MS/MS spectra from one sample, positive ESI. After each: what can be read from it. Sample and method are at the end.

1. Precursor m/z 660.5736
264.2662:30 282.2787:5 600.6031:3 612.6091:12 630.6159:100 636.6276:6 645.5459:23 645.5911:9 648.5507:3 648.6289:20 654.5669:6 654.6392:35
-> Best ion formula, uncertain: C40H79KNO3+. Another ion of the same compound would help confirm this. Some main peaks are unassigned, so the spectrum may be mixed. Eluted at 8.5 min.

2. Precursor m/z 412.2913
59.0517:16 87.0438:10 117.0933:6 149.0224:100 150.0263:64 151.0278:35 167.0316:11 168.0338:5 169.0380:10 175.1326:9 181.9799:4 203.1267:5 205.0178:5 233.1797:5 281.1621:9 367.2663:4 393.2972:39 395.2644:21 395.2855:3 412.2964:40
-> Neutral losses: NH3 to 395.2644. Low-mass fragments fit 87.0438 C4H7O2+. Eluted at 8.3 min.

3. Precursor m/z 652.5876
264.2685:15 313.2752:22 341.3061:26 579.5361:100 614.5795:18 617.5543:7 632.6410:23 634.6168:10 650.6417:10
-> Tentative formulas, best first: C40H78NO5+ (score 0.41, explains 65%). Eluted at 8.3 min.

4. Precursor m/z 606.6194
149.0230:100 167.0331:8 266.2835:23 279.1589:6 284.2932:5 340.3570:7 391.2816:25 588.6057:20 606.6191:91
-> Ion formula C40H80NO2+; adduct and structure open. A better scan would help confirm this. Eluted at 8.5 min.

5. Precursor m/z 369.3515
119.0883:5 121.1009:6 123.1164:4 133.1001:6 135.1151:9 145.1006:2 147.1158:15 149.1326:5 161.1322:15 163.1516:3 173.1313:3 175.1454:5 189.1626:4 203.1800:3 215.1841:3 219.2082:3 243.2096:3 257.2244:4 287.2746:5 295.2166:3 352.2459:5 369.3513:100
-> Best ion formula, uncertain: C27H45+. Likely class: Steroids and steroid derivatives. Possibly formed in the source. Confidence 0.83. Eluted at 8.5 min.
Peak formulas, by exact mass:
369.3513: precursor
287.2746: C21H35+ loss of C6H10
257.2244: C19H29+ loss of C8H16
243.2096: C18H27+ loss of C9H18
203.1800: C15H23+ loss of C12H22
189.1626: C14H21+ loss of C13H24
173.1313: C13H17+ loss of C14H28
161.1322: C12H17+
149.1326: C11H17+
147.1158: C11H15+
145.1006: C11H13+
133.1001: C10H13+
123.1164: C9H15+
121.1009: C9H13+

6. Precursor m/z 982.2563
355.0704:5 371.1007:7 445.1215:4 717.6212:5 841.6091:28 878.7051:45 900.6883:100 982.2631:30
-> Reads as siloxane background ion. A better scan would help confirm this. Confidence 0.93. Eluted at 8.2 min.

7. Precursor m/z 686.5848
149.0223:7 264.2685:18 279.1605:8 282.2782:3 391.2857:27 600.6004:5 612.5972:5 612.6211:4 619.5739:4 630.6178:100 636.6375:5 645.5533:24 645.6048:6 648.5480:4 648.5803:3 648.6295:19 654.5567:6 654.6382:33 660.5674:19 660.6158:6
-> Tentatively the lipid Cer 42:2;O2 (C42H81NO3, [M+K]+). Another ion of the same compound would help confirm this. Confidence 0.51. Eluted at 8.5 min.
Peak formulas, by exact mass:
660.5674: C40H79KNO3+ loss of C2H2
654.5567: C41H77KNO2+ loss of CH4O
645.5533: C40H78KO3+ loss of C2H3N
630.6178: C42H80NO2+ loss of HKO
264.2685: C18H34N+

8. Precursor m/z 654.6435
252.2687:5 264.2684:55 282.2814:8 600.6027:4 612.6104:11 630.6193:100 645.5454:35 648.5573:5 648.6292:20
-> Best ion formula, uncertain: C41H84NO4+. A better scan would help confirm this. Some main peaks are unassigned, so the spectrum may be mixed. Eluted at 8.5 min.

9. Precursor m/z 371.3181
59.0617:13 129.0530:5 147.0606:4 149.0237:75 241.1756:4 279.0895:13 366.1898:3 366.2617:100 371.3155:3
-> Best ion formula, uncertain: C22H43O4+. Some main peaks are unassigned, so the spectrum may be mixed. Eluted at 8.5 min.

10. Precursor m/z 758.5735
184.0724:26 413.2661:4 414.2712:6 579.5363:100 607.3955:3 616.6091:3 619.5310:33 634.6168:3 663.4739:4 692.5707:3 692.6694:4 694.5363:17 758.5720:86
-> Likely the lipid PC 34:2 (C42H80NO8P, [M+H]+). Confidence 0.78. Eluted at 8.4 min.
Peak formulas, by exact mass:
758.5720: precursor
694.5363: C37H77NO8P+ loss of C5H4
663.4739: C39H68O6P+ loss of C3H13NO2
619.5310: C39H71O5+ loss of C3H10NO3P
184.0724: C5H15NO4P+

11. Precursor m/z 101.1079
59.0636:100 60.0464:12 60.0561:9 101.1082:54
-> Ion C5H13N2+, likely [M+H]+ of C5H12N2; structure open. Some main peaks are unassigned, so the spectrum may be mixed. Eluted at 8.4 min.

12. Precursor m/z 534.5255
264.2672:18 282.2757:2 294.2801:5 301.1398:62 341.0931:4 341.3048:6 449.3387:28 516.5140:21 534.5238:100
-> Ion formula C35H68NO2+; adduct and structure open. A better scan would help confirm this. Eluted at 8.4 min.

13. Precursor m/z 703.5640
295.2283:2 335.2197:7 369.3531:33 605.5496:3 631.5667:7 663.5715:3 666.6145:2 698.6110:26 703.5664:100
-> Best ion formula, uncertain: C45H76NaO4+. Confidence 0.57. Eluted at 8.5 min.
Peak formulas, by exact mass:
703.5664: precursor
369.3531: C27H45+
295.2283: C18H31O3+

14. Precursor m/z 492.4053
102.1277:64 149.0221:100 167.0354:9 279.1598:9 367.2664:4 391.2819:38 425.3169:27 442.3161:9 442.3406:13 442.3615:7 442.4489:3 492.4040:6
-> Best ion formula, uncertain: C30H54NO4+. A better scan would help confirm this. Confidence 0.69. Eluted at 8.4 min.
Peak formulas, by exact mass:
492.4040: precursor
391.2819: C24H39O4+ loss of C6H15N
279.1598: C16H23O4+
149.0221: C8H5O3+
102.1277: C6H16N+
Possible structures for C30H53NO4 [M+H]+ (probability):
CCCCCCNC(=O)CCC(C)C1CCC2C3C(O)CC4CC(O)CCC4(C)C3CC(O)C12C 11%
CCCCCCNC(=O)CCC(C)C1CCC2C3C(O)C(O)C4CC(O)CCC4(C)C3CCC12C (in silico) 3%
something else 86%

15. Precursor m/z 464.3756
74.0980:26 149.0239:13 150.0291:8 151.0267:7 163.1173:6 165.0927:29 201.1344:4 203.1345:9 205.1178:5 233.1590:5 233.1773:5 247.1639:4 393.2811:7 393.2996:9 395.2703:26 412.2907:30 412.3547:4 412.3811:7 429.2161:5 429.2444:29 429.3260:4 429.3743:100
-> Best ion formula, uncertain: C28H50NO4+. A better scan would help confirm this. Some main peaks are unassigned, so the spectrum may be mixed. Eluted at 8.3 min.

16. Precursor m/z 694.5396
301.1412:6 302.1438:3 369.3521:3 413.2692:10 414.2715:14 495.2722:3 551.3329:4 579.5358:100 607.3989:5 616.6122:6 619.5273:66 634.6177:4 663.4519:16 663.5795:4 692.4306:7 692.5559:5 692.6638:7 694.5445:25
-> Ion formula C37H77NO8P+; adduct and structure open. Eluted at 8.4 min.

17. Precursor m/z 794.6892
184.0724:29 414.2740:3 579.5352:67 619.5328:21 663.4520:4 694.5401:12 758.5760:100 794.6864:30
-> Ion formula C48H92NO7+; adduct and structure open. Another ion of the same compound would help confirm this. Confidence 0.91. Eluted at 8.4 min.
Peak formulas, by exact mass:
794.6864: precursor
619.5328: C39H71O5+ loss of C9H21NO2
579.5352: C37H71O4+

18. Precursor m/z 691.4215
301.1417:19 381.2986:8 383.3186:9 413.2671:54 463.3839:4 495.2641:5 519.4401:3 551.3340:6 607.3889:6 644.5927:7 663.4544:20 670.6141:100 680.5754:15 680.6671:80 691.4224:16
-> Best ion formula, uncertain: C40H60NaO8+. A better scan would help confirm this. Some main peaks are unassigned, so the spectrum may be mixed. Eluted at 8.4 min.

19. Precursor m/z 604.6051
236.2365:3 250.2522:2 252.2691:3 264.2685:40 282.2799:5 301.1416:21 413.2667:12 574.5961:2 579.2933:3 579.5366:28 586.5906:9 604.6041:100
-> Best ion formula, uncertain: C40H78NO2+. Eluted at 8.4 min.

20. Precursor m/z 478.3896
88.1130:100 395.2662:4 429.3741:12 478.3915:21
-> Best ion formula, uncertain: C29H52NO4+. A better scan would help confirm this. Confidence 0.79. Eluted at 8.3 min.
Peak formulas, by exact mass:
478.3915: precursor
88.1130: C5H14N+

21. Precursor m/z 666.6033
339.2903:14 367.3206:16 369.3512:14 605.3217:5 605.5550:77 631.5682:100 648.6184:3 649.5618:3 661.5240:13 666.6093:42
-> Ion C41H80NO5+, likely [M+NH4]+ of C41H76O5; structure open. Likely class: Glycerolipids. A better scan would help confirm this. Confidence 0.92. Eluted at 8.5 min.
Peak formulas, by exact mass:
666.6093: precursor
631.5682: C41H75O4+ loss of H2O + NH3
367.3206: C23H43O3+
339.2903: C21H39O3+

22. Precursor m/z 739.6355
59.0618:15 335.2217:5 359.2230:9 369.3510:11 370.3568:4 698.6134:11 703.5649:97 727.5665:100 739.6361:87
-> Ion formula C47H83N2O4+; adduct and structure open. Another ion of the same compound would help confirm this. Some main peaks are unassigned, so the spectrum may be mixed. Eluted at 8.5 min.

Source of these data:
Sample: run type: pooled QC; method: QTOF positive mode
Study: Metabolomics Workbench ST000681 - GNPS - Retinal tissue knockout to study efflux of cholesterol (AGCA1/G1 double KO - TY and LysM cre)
